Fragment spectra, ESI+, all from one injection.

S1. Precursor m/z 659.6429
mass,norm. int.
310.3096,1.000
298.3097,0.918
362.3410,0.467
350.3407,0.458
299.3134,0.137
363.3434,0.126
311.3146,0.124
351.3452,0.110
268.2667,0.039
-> Tentative formulas, best first: C43H83N2O2+ (60% of fragment height). If C43H83N2O2+: fragment formulas: 362.3410 C24H44NO+, 350.3407 C23H44NO+, 310.3096 C20H40NO+, 298.3097 C19H40NO+. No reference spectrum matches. It comes off at 491 s.

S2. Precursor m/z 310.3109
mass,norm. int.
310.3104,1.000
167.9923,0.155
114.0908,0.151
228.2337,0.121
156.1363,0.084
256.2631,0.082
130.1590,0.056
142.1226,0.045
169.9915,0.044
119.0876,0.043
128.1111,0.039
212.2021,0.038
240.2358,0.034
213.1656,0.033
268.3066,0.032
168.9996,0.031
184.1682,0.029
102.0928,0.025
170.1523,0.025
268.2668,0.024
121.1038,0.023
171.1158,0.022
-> Best ion formula, uncertain: C20H40NO+. May be an in-source fragment. It comes off at 498 s.

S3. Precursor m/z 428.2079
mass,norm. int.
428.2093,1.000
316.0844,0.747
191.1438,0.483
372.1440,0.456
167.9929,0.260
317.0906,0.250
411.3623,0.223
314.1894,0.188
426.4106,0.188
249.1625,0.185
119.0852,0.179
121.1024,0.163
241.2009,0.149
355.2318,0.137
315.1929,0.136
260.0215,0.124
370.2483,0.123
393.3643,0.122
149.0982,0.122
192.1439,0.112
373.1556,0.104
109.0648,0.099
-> C25H34NOS2+; most likely C25H33NOS2 as [M+H]+. No structure assigned. Likely class: Benzothiazoles. A better scan would help confirm this. It comes off at 518 s.
Peak assignments: m/z 109.0648 C7H9O+; m/z 119.0852 C9H11+; m/z 149.0982 C7H17OS+; m/z 167.9929 C7H6NS2+; m/z 191.1438 C13H19O+; m/z 249.1625 C19H21+; m/z 260.0215 C13H10NOS2+; m/z 314.1894 C23H24N+; m/z 316.0844 C17H18NOS2+; m/z 372.1440 C21H26NOS2+; m/z 428.2093 C25H34NOS2+ (precursor)

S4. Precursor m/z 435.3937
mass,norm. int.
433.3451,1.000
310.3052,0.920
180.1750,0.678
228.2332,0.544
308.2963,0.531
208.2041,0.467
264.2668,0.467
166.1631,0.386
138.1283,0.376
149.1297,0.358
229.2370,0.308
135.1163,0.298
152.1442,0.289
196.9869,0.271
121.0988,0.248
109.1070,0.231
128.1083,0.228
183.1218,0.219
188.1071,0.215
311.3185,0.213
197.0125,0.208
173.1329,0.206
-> Low-mass fragments fit 173.1329 C13H17+, 152.1442 C10H18N+, 138.1283 C9H16N+, 135.1163 C10H15+. No formula scored well. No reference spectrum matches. It comes off at 519 s.

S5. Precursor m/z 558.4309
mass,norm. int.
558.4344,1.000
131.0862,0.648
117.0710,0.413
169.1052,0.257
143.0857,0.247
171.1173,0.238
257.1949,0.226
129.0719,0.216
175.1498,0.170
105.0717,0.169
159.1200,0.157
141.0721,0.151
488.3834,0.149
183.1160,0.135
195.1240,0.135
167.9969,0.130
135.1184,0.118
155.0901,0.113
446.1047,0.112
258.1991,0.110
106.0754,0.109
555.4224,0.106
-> Low-mass fragments fit 171.1173 C13H15+, 143.0857 C11H11+, 131.0862 C10H11+. No formula scored well. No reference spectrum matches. It comes off at 531 s.

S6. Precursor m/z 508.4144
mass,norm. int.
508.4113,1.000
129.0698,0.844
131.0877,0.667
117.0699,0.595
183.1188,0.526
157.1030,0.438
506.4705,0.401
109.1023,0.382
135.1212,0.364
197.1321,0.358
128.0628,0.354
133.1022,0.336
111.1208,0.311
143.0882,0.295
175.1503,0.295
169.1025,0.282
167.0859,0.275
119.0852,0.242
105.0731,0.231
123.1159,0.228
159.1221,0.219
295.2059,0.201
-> Low-mass fragments fit 129.0698 C10H9+, 119.0852 C9H11+, 117.0699 C9H9+, 109.1023 C8H13+. No formula scored well. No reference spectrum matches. It comes off at 534 s.

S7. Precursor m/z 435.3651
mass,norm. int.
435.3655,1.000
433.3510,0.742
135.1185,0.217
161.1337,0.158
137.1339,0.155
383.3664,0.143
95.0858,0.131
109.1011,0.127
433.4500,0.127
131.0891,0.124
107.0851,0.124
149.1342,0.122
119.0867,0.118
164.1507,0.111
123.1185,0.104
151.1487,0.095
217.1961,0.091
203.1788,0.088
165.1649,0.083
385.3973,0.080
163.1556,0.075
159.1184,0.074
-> Low-mass fragments fit 163.1556 C6H19N4O+, 151.1487 C11H19+, 109.1011 C8H13+, 107.0851 C8H11+, 95.0858 C7H11+. No formula scored well. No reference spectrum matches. It comes off at 546 s.

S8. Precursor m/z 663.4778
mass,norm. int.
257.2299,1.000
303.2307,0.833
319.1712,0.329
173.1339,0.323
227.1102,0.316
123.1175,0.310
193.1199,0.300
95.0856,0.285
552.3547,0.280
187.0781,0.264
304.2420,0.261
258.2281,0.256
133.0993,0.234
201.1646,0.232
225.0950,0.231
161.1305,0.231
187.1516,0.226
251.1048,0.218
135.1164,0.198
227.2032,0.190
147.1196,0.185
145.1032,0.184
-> Low-mass fragments fit 135.1164 C10H15+, 123.1175 C9H15+, 95.0856 C7H11+. No formula scored well. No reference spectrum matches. It comes off at 549 s.

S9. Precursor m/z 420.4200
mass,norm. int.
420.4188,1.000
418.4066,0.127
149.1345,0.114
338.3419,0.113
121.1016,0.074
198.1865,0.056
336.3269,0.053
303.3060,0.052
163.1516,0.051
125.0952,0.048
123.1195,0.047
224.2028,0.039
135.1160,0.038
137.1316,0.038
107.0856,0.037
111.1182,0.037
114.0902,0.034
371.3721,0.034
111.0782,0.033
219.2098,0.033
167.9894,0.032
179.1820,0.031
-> Low-mass fragments fit 121.1016 C9H13+, 107.0856 C8H11+. No formula scored well. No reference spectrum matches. It comes off at 561 s.

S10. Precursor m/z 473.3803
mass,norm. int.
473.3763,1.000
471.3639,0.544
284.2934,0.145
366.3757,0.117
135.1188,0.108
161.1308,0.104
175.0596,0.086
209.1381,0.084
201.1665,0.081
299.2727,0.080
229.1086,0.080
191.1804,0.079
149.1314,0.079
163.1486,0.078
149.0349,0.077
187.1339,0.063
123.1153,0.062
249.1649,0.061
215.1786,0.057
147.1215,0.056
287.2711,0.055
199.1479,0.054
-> Low-mass fragments fit 163.1486 C12H19+. No formula scored well. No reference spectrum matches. It comes off at 567 s.

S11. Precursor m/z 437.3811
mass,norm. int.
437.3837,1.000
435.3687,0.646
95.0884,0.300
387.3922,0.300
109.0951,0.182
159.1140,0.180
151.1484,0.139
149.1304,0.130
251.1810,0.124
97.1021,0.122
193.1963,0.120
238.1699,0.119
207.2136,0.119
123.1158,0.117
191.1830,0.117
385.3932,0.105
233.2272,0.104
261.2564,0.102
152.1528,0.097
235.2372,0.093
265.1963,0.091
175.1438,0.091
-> Low-mass fragments fit 151.1484 C11H19+, 97.1021 C7H13+. No formula scored well. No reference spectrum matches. It comes off at 571 s.

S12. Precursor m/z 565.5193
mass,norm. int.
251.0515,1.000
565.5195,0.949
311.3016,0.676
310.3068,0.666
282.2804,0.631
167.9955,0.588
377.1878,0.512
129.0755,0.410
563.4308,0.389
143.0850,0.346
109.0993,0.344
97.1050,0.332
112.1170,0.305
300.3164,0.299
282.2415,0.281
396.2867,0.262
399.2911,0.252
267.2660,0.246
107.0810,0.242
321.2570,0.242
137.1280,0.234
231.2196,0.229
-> Low-mass fragments fit 143.0850 C11H11+. No formula scored well. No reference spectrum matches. It comes off at 580 s.

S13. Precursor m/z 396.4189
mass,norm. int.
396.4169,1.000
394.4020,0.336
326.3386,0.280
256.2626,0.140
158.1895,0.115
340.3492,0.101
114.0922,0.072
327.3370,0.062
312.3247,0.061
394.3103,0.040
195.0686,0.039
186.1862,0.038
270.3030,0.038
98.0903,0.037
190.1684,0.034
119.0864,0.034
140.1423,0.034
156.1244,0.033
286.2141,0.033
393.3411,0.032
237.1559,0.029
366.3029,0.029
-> Best ion formula, uncertain: C26H54NO+. Likely class: Fatty Acyls. It comes off at 585 s.
Peak assignments: m/z 114.0922 C6H12NO+; m/z 140.1423 C9H18N+; m/z 158.1895 C10H24N+; m/z 186.1862 C11H24NO+; m/z 256.2626 C16H34NO+; m/z 312.3247 C20H42NO+; m/z 326.3386 C21H44NO+; m/z 396.4169 C26H54NO+ (precursor)
Ranked candidates for C26H53NO [M+H]+: N-decylhexadecanamide, CCCCCCCCCCCCCCCC(=O)NCCCCCCCCCC: 0.13; none of these: 0.87

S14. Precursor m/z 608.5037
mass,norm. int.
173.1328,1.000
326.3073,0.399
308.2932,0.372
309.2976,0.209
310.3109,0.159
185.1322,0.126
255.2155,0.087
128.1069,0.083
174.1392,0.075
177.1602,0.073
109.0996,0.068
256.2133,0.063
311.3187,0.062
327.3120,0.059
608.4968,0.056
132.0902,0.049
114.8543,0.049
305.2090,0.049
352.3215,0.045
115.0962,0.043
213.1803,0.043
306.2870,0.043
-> Best ion formula, uncertain: C40H66NO3+. It comes off at 586 s.
Peak assignments: m/z 109.0996 C8H13+; m/z 173.1328 C13H17+; m/z 185.1322 C14H17+; m/z 305.2090 C19H29O3+; m/z 308.2932 C20H38NO+; m/z 310.3109 C20H40NO+; m/z 326.3073 C20H40NO2+; m/z 352.3215 C22H42NO2+; m/z 608.4968 C40H66NO3+ (precursor)

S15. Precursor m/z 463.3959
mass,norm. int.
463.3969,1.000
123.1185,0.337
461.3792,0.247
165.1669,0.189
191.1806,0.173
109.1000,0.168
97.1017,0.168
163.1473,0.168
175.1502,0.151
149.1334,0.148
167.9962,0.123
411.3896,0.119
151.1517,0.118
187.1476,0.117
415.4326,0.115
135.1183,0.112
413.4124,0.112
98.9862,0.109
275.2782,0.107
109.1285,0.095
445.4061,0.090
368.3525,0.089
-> Low-mass fragments fit 149.1334 C11H17+, 97.1017 C7H13+. No formula scored well. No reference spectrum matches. It comes off at 589 s.

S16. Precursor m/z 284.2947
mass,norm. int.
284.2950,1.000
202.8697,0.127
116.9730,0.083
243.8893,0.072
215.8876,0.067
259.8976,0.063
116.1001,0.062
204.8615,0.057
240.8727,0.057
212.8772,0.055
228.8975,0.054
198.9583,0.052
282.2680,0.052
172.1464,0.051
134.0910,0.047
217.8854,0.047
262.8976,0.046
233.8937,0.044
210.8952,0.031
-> Best ion formula, uncertain: C18H38NO+. It comes off at 589 s.

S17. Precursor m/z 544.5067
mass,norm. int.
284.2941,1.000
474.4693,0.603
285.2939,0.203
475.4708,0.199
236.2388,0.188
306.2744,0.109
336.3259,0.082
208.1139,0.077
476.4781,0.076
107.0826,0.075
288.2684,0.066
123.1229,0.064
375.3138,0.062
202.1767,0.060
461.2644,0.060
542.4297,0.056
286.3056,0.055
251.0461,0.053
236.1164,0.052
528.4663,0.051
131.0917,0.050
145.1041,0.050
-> Tentative formulas, best first: C36H66NO2+ (54% of fragment height). If C36H66NO2+: main product ions: 476.4781 C32H62NO+, 474.4693 C32H60NO+, 336.3259 C22H42NO+, 288.2684 C20H34N+, 284.2941 C18H38NO+, 236.2388 C16H30N+. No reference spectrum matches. It comes off at 594 s.

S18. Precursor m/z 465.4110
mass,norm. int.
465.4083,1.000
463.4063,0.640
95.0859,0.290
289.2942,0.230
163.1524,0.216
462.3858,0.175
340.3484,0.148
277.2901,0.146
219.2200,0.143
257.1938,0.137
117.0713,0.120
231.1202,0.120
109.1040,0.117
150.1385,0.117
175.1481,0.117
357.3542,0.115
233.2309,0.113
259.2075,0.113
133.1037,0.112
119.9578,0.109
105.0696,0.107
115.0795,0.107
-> Low-mass fragments fit 105.0696 C8H9+, 95.0859 C7H11+. No formula scored well. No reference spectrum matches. It comes off at 599 s.

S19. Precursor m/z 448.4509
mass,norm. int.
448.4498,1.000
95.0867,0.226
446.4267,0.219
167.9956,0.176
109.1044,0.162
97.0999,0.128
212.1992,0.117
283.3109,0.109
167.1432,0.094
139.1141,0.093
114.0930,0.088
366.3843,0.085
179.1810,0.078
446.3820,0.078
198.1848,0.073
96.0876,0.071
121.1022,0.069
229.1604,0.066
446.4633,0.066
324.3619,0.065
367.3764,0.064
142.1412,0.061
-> Low-mass fragments fit 121.1022 C9H13+, 97.0999 C7H13+, 95.0867 C7H11+. No formula scored well. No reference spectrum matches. It comes off at 599 s.

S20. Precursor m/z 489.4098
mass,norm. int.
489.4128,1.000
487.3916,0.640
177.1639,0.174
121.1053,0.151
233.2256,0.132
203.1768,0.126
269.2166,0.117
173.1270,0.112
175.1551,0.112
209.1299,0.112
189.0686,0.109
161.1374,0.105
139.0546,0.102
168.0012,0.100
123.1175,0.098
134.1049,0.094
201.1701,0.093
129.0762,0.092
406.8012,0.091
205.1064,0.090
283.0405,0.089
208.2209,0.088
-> Low-mass fragments fit 123.1175 C9H15+. No formula scored well. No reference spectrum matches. It comes off at 600 s.

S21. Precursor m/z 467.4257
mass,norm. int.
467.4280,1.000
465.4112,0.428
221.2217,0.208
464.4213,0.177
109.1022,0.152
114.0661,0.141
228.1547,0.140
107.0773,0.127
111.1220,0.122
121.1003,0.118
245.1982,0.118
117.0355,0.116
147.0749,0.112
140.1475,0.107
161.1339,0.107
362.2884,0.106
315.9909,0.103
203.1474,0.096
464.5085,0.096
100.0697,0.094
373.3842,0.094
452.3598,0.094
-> Low-mass fragments fit 147.0749 C5H11N2O3+, 109.1022 C8H13+. No formula scored well. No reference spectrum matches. It comes off at 600 s.

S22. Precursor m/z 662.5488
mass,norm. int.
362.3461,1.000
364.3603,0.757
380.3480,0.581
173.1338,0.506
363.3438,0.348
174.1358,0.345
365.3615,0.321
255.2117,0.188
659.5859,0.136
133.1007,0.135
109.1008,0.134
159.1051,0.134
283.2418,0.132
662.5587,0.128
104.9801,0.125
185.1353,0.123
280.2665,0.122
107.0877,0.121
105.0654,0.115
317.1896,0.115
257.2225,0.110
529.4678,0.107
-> Low-mass fragments fit 133.1007 C10H13+, 109.1008 C8H13+. No formula scored well. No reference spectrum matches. It comes off at 604 s.

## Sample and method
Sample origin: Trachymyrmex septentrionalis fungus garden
Instrument: maXis
Study design: Fungus gardens of the ant Trachymyrmex septentrionalis were extracted and profiled by LC-MS/MS for metabolomics. Samples are numbered fungus garden extracts with no explicit treatment groups, alongside methanol blanks and standard mixes.
Preparation in this study: Fungus garden extracted with DCM:MeOH 2:1; UPLC on Kinetex 1.7 um C18 column (50x2.1 mm) with maXis Q-TOF (Bruker) ESI MS/MS.
Extract: DCM:MeOH 2:1
Material: fungus garden
Method: C18 UHPLC, maXis Q-TOF ESI
Data set: 20180213 NSF FGA metadata MassIVE
Keywords: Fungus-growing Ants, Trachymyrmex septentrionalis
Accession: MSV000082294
